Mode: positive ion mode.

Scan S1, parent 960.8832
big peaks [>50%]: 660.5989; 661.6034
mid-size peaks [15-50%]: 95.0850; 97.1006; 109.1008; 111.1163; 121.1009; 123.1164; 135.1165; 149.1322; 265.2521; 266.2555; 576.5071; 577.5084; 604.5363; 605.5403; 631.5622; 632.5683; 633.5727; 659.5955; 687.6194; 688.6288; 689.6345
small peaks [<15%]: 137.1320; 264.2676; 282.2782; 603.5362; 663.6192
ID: Best ion formula, uncertain: C61H116NO6+. The selected precursor is its M+2 isotope peak. Elutes at 1777 s.

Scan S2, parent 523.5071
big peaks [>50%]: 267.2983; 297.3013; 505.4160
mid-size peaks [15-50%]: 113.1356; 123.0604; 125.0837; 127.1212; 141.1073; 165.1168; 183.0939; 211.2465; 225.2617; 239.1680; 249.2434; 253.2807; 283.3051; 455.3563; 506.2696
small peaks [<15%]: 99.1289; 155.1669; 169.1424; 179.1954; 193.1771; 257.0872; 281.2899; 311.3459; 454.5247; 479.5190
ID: Best ion formula, uncertain: C34H67O3+. A better scan would help confirm this. Elutes at 1779 s.

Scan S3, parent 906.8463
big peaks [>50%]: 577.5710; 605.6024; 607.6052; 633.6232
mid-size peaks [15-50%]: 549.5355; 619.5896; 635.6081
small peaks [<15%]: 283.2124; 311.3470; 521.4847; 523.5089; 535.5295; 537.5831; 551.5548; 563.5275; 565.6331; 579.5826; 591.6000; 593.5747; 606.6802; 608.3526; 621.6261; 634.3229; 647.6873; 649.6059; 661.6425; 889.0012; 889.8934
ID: Best ion formula, uncertain: C57H112NO6+. Elutes at 1781 s.

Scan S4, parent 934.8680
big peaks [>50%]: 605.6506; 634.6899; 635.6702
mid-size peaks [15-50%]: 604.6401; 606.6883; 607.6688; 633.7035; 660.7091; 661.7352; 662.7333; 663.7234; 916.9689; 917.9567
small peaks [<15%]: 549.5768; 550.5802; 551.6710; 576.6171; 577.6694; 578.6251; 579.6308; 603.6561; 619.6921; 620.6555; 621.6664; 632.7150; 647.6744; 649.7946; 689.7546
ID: Composition C59H114NO6+; not identified further. The selected precursor is its M+2 isotope peak. Elutes at 1781 s.

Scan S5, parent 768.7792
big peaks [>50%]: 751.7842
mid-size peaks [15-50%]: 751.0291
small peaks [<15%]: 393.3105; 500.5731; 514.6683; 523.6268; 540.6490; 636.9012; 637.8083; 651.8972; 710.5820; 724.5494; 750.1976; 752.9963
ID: Best ion formula, uncertain: C49H102NO4+. Another ion of the same compound would help confirm this. Elutes at 1783 s.

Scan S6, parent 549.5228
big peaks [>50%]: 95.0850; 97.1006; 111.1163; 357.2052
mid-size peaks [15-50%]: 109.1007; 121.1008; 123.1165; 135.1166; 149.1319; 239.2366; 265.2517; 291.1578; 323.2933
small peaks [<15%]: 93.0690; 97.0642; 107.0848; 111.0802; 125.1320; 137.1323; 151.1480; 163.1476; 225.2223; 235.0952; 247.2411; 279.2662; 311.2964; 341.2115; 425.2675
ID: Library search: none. No formula scored well. Low-mass fragments fit 163.1476 C12H19+, 151.1480 C11H19+, 149.1319 C11H17+, 137.1323 C10H17+, 135.1166 C10H15+, 125.1320 C9H17+, 123.1165 C9H15+, 121.1008 C9H13+, 111.1163 C8H15+, 111.0802 C7H11O+, 109.1007 C8H13+, 107.0848 C8H11+, 97.1006 C7H13+, 95.0850 C7H11+, 93.0690 C7H9+. Elutes at 1783 s.

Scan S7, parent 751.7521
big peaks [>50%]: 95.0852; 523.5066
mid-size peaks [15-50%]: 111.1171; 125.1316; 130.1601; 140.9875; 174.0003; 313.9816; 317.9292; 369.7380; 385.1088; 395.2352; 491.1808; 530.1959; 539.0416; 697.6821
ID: Best ion formula, uncertain: C49H99O4+. A better scan would help confirm this. Elutes at 1789 s.

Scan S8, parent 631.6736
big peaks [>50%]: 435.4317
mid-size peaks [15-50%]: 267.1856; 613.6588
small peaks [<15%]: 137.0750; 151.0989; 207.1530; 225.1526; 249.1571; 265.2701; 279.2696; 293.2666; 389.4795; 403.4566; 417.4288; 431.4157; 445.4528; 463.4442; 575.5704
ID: Composition C44H87O+; not identified further. A better scan would help confirm this. Some main peaks are unassigned, so the spectrum may be mixed. Elutes at 1792 s.

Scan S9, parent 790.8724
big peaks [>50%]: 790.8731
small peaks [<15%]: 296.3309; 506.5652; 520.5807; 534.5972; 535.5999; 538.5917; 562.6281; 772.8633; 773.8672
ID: Tentatively N,N-dioctadecyloctadecan-1-amine oxide, CCCCCCCCCCCCCCCCCC[N+]([O-])(CCCCCCCCCCCCCCCCCC)CCCCCCCCCCCCCCCCCC or a related isomer (C54H111NO, [M+H]+). Elutes at 1794 s.
Possible structures for C54H111NO [M+H]+ (probability): 0.60 N,N-dioctadecyloctadecan-1-amine oxide, CCCCCCCCCCCCCCCCCC[N+]([O-])(CCCCCCCCCCCCCCCCCC)CCCCCCCCCCCCCCCCCC; 0.40 none of these
Peak assignments: 296.3309 = C20H42N+; 506.5652 = C35H72N+; 520.5807 = C36H74N+; 534.5972 = C37H76N+; 538.5917 = C36H76NO+; 562.6281 = C39H80N+; 772.8633 = C54H110N+ (H2O lost); 790.8731 = precursor

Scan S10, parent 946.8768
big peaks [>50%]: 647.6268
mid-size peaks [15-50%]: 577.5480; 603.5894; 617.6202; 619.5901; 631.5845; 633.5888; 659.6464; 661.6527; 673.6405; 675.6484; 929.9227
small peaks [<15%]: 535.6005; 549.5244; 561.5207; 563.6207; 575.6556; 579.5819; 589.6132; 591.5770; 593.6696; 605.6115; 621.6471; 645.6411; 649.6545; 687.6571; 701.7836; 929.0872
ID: Best ion formula, uncertain: C60H116NO6+. Elutes at 1798 s.

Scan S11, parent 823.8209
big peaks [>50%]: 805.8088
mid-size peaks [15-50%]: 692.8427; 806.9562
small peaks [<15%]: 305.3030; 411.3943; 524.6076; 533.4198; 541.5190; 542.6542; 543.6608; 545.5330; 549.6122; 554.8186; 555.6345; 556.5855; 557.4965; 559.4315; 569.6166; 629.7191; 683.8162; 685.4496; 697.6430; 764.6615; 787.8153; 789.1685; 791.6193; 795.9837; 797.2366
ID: Best ion formula, uncertain: C52H107N2O4+. Elutes at 1800 s.
Peak assignments: 541.5190 = C34H69O4+; 805.8088 = C52H105N2O3+ (H2O lost)

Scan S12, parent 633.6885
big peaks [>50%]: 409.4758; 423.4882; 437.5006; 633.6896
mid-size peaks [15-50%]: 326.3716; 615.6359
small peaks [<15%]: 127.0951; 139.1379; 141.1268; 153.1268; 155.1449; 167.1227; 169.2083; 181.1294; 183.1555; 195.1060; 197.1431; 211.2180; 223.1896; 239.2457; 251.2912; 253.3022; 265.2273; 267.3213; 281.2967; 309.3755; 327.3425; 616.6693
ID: Best ion formula, uncertain: C44H89O+. A better scan would help confirm this. Elutes at 1808 s.

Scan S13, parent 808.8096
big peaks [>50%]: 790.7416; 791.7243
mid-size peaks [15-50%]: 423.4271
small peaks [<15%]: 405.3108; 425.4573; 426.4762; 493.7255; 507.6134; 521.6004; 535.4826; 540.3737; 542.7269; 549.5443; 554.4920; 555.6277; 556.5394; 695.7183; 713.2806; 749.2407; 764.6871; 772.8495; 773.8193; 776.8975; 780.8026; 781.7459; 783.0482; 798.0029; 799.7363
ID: Best ion formula, uncertain: C52H106NO4+. A better scan would help confirm this. Elutes at 1810 s.

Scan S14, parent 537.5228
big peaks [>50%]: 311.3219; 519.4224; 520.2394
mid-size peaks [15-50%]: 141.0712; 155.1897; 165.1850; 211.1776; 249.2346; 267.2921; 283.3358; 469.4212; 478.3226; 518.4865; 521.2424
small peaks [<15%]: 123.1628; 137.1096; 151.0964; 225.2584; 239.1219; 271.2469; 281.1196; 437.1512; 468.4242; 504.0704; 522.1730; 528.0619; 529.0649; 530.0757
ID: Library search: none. No formula scored well. Low-mass fragments fit 151.0964 C6H15O4+. Elutes at 1811 s.

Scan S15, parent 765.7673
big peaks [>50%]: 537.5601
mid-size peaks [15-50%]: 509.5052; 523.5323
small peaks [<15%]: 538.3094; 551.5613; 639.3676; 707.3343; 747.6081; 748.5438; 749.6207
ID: Best ion formula, uncertain: C50H101O4+. A better scan would help confirm this. Elutes at 1811 s.
Peak assignments: 537.5601 = C36H73O2+

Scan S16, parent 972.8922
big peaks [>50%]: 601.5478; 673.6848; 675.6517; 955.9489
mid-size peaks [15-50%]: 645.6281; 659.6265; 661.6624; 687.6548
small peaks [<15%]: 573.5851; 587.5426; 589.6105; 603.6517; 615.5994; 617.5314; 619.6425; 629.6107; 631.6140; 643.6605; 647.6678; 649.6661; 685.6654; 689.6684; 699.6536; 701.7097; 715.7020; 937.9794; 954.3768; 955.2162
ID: Composition C62H118NO6+; not identified further. Elutes at 1813 s.

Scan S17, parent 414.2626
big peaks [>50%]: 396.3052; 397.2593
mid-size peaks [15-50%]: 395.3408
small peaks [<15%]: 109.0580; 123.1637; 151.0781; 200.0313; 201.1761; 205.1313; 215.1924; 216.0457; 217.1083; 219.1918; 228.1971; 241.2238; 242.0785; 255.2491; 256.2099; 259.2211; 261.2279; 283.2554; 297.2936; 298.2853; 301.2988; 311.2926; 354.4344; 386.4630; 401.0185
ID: Best ion formula, uncertain: C25H36NO4+. A better scan would help confirm this. Elutes at 1815 s.

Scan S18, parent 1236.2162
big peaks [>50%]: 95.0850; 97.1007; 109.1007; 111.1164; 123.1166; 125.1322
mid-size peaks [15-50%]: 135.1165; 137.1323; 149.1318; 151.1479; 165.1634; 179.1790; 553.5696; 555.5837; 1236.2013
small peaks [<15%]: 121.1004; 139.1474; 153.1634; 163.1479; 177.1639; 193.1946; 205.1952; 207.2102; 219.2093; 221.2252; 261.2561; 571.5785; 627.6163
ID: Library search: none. No formula scored well. Low-mass fragments fit 165.1634 C12H21+, 163.1479 C12H19+, 153.1634 C11H21+, 151.1479 C11H19+, 149.1318 C11H17+, 139.1474 C10H19+, 137.1323 C10H17+, 135.1165 C10H15+, 125.1322 C9H17+, 123.1166 C9H15+, 121.1004 C9H13+, 111.1164 C8H15+, 109.1007 C8H13+, 97.1007 C7H13+, 95.0850 C7H11+. Elutes at 1819 s.

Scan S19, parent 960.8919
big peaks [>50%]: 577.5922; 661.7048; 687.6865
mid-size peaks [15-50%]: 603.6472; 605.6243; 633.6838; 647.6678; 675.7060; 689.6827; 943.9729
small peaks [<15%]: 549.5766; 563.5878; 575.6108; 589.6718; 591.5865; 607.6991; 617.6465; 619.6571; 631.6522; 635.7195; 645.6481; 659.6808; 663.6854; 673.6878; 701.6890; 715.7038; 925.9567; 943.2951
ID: Best ion formula, uncertain: C61H118NO6+. Elutes at 1820 s.

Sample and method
Source given for the study: soil microbial community
Acquired on: LTQ Orbitrap Velos Pro
Study design: Arid grassland soil was dried at 45 C for 7 days to simulate summer drought, then wet to 19% water content. The soil lipidome was profiled over the first 180 min after wet-up, compared with the dry soil at 0 min.
Time: 180 min after wet-up
Method: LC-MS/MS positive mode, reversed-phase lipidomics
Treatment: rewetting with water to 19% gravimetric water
Material: arid grassland soil
Title: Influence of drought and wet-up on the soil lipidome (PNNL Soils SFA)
